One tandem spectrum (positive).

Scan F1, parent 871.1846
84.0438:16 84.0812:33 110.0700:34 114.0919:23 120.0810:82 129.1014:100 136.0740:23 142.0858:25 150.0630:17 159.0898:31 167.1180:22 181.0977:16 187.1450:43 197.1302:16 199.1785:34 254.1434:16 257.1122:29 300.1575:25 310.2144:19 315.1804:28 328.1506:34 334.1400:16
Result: Small ions: 84.0812 C5H10N+. Commonly read as 84.0812 (lysine or pipecolate immonium), though other structures fit. It comes off at 4.5 min.

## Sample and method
Acquired on: maXis
This injection: method: RPLC positive mode, maXis impact HD; run type: blank
Dataset: human breast milk metabolomics (positive mode)
Repository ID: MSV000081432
